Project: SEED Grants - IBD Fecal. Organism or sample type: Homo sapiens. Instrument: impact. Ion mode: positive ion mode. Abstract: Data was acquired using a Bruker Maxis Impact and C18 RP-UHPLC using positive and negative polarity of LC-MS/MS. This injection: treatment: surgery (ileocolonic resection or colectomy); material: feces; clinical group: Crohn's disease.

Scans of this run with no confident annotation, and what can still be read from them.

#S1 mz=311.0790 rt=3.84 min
311.0782 ... 176 <precursor>; 245.1022 ... 101 <C12H13N4O2+ (H2O2S lost)>; 236.0311 ... 15; 230.0778 ... 54; 218.0210 ... 100 <C6H8N3O4S+ (*S(=O)(=O)Nc1cc(OC)nc(OC)n1)>; 173.0563 ... 110; 158.0054 ... 13; 157.0783 ... 67; 157.0477 ... 36; 157.0137 ... 21; 156.0749 ... 1000 <C6H10N3O2+ (*Nc1cc(OC)nc(OC)n1)>; 156.0097 ... 328 <C6H6NO2S+ (*S(=O)(=O)c1ccc(N)cc1)>; 155.0663 ... 77; 154.0594 ... 116 <C6H8N3O2+ (*Nc1cc(OC)nc(OC)n1)>; 141.0511 ... 47; 127.0489 ... 46 <C5H7N2O2+ (C7H8N2O2S lost)>; 126.0648 ... 16; 124.0497 ... 14; 110.0580 ... 22; 109.0453 ... 16; 108.0435 ... 378 <C6H6NO+>; 96.0452 ... 11; 92.0491 ... 80 <C6H6N+ (*c1ccc(N)cc1)>; 80.0507 ... 12
[M+H]+ of C12H14N4O4S, probably Sulfadimethoxine, COc1cc(NS(=O)(=O)c2ccc(N)cc2)nc(OC)n1. Likely class: Benzene and substituted derivatives.
Structure candidates for C12H14N4O4S [M+H]+, most likely first: Sulfadimethoxine, COc1cc(NS(=O)(=O)c2ccc(N)cc2)nc(OC)n1 (79%); sulphamoprine, COc1cc(OC)nc(NS(=O)(=O)c2ccc(N)cc2)n1 (9%); Sulfadoxine, COc1ncnc(NS(=O)(=O)c2ccc(N)cc2)c1OC (5%); something else (7%)

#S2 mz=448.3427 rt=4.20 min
432.3434 ... 63; 431.3355 ... 434; 430.3284 ... 1000 <C27H44NO3+ (H2O lost)>; 423.1671 ... 60; 377.1638 ... 52; 273.2221 ... 81; 255.2091 ... 64 <C19H27+ (C8H19NO4 lost)>; 128.0695 ... 272 <C6H10NO2+>
Tentative composition C27H46NO4+. Likely class: Steroids and steroid derivatives. A better scan would help confirm this.

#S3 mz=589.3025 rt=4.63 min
589.3035 ... 343 <precursor>; 572.2772 ... 16; 558.0064 ... 19; 467.2333 ... 99; 466.2299 ... 415; 465.2240 ... 913 <C28H33O6+ (C5H8N4 lost)>; 464.2174 ... 1000; 450.2053 ... 33; 448.2267 ... 35; 447.2136 ... 82 <C28H31O5+ (C5H10N4O lost)>; 422.2406 ... 46; 421.2366 ... 248; 407.2129 ... 40; 406.2103 ... 197; 405.2029 ... 85; 404.1993 ... 15; 393.2010 ... 35; 392.1972 ... 88; 362.2178 ... 18; 349.2110 ... 99; 348.2051 ... 283 <C22H26N3O+>; 347.1982 ... 38; 346.1905 ... 102; 344.1635 ... 20; 343.1616 ... 53; 333.1801 ... 50; 301.1518 ... 65 <C17H21N2O3+>; 299.1377 ... 83
C33H41N4O6+; most likely C33H40N4O6 as [M+H]+. No structure assigned. Likely class: Tetrapyrroles and derivatives.
Structure candidates for C33H40N4O6 [M+H]+, most likely first: CC=C1C(=CC2=NC(=Cc3[nH]c(CC4NC(=O)C(CC)=C4C)c(C)c3CCC(=O)O)C(CCC(=O)O)=C2C)NC(=O)C1C (in silico) (13%); something else (87%)

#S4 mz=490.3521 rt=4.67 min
490.3521 ... 399 <precursor>; 488.3289 ... 189; 487.3224 ... 399; 469.3154 ... 88; 451.3083 ... 56; 431.3360 ... 280; 430.3290 ... 1000 <C27H44NO3+ (C2H4O2 lost)>; 413.3221 ... 93; 412.3211 ... 339 <C27H42NO2+ (C2H6O3 lost)>; 383.2904 ... 229 <C26H39O2+ (C3H9NO3 lost)>; 274.2263 ... 98; 273.2202 ... 305 <C19H29O+>; 256.2152 ... 54; 255.2106 ... 231 <C19H27+>; 161.1312 ... 208 <C12H17+>; 135.0723 ... 61
C29H48NO5+; most likely C29H47NO5 as [M+H]+. No structure assigned. Likely class: Steroids and steroid derivatives.
Structure candidates for C29H47NO5 [M+H]+, most likely first: CC(=O)OC1CC(CO)CNC12OC1CC3C4CCC5CC(O)CCC5(C)C4CCC3(C)C1C2C (in silico) (15%); CC(=O)OC1CCC2(C)C(CCC3C2CCC2(C)C3CC3OC4(NCC(CO)CC4O)C(C)C32)C1 (in silico) (3%); something else (82%)

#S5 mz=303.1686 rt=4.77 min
303.1707 ... 220 <precursor>; 288.1449 ... 79; 274.1292 ... 101; 257.1636 ... 58 <C16H21N2O+ (CH2O2 lost)>; 244.1470 ... 50; 243.1472 ... 1000 <C15H19N2O+ (C2H4O2 lost)>; 231.1459 ... 52 <C14H19N2O+ (C3H4O2 lost)>; 230.1367 ... 128; 229.1278 ... 114; 228.1221 ... 70; 227.1172 ... 45 <C14H15N2O+ (C3H8O2 lost)>; 226.1091 ... 50; 215.1149 ... 134 <C13H15N2O+ (C4H8O2 lost)>; 214.1091 ... 71; 213.1005 ... 45 <C13H13N2O+ (C4H10O2 lost)>; 200.1001 ... 37; 198.1250 ... 54 <C14H16N+ (C3H7NO3 lost)>; 187.1228 ... 72 <C12H15N2+ (C5H8O3 lost)>; 186.1201 ... 46; 166.0843 ... 48 <C9H12NO2+ (C8H11NO lost)>; 166.0686 ... 39; 148.0732 ... 120 <C9H10NO+ (C8H13NO2 lost)>; 124.0754 ... 101 <C7H10NO+ (C10H13NO2 lost)>; 120.0769 ... 44
[M+H]+ of C17H22N2O3; a weak lead is CCC1=C(C)C(=O)NC1=Cc1[nH]c(C)c(CCC(=O)O)c1C or something close to it. Likely class: Tetrapyrroles and derivatives.
Structure candidates for C17H22N2O3 [M+H]+, most likely first: CCC1=C(C)C(=O)NC1=Cc1[nH]c(C)c(CCC(=O)O)c1C (29%); CCC1=C(CC)C(=Cc2[nH]cc(CCC(=O)O)c2C)NC1=O (5%); CCC1=C(C)C(=O)NC1=Cc1cc(C)c(CCCC(=O)O)[nH]1 (4%); something else (62%)

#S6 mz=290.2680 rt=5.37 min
290.2686 ... 419 <precursor>; 243.2502 ... 116; 242.2454 ... 1000 <C15H32NO+ (CH4O2 lost)>; 122.0785 ... 47 <C4H12NO3+ (C12H24 lost)>; 88.0759 ... 92 <C4H10NO+>
C16H36NO3+; most likely C16H35NO3 as [M+H]+. No structure assigned. Likely class: Organonitrogen compounds.
Structure candidates for C16H35NO3 [M+H]+, most likely first: N,N-bis(2-hydroxyethyl)dodecan-1-amine oxide, CCCCCCCCCCCC[N+]([O-])(CCO)CCO (46%); something else (54%)

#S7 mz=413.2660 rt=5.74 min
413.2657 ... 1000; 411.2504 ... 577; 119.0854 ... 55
The ion is C24H38NaO4+.

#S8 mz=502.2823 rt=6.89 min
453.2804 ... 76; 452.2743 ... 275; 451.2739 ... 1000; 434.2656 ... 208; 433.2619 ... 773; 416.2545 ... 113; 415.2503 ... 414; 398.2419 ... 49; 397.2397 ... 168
Tentative formulas, best first: C25H44NO7S+, score 0.17. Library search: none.

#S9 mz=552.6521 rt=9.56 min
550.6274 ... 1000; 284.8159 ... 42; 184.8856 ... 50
Likely inorganic or metal-containing ion. A better scan would help confirm this.

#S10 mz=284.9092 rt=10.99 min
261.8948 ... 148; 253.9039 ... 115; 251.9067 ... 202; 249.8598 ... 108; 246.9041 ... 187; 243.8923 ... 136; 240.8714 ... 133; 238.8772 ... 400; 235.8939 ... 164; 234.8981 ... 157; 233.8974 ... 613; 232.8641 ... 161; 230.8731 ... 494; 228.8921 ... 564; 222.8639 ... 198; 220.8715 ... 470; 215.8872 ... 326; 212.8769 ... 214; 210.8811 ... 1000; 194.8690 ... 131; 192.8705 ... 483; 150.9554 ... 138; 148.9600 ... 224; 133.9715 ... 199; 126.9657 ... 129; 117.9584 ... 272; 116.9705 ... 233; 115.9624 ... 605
Likely inorganic or metal-containing ion.

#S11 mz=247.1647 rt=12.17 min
165.1116 ... 106 <C8H13N4+ (C4H6N2 lost)>; 149.0902 ... 39; 148.0849 ... 254 <C8H10N3+ (C4H9N3 lost)>; 125.0879 ... 80; 124.0858 ... 1000 <C6H10N3+ (C6H9N3 lost)>; 107.0594 ... 27; 83.0593 ... 31
Tentative composition C12H19N6+.

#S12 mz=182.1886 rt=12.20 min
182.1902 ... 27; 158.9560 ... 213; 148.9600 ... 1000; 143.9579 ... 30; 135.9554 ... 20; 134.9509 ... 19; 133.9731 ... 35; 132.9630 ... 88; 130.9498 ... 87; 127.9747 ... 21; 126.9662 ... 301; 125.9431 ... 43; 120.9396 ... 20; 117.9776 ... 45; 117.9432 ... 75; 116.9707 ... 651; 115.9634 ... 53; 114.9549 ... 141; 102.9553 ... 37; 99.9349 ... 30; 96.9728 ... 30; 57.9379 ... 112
Likely inorganic or metal-containing ion. A better scan would help confirm this.

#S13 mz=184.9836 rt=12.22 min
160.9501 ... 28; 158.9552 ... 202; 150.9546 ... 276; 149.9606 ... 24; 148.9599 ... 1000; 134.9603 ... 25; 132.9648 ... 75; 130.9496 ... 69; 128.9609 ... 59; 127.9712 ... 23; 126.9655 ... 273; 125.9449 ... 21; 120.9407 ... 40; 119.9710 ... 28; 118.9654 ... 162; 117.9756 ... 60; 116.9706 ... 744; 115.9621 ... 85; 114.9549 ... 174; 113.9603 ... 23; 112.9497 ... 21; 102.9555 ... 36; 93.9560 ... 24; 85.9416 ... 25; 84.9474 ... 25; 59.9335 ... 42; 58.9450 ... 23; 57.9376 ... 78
Likely inorganic or metal-containing ion.

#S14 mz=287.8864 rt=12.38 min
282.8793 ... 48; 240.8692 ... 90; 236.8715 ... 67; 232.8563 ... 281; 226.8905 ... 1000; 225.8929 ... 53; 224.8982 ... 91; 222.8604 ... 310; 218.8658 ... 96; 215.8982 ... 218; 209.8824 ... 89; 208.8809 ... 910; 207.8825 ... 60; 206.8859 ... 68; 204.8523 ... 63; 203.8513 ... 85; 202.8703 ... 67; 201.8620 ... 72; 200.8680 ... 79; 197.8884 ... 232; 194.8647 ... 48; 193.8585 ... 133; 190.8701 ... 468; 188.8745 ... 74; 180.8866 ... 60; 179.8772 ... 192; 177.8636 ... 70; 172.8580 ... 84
Likely inorganic or metal-containing ion.

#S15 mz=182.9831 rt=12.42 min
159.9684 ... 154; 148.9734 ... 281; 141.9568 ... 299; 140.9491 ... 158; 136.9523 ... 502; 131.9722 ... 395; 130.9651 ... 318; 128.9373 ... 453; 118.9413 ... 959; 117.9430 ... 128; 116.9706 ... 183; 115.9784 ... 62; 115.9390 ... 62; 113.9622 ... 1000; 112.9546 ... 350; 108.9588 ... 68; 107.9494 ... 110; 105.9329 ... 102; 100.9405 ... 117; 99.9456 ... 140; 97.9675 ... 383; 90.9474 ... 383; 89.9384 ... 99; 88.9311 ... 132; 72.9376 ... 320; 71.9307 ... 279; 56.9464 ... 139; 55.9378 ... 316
Likely inorganic or metal-containing ion.
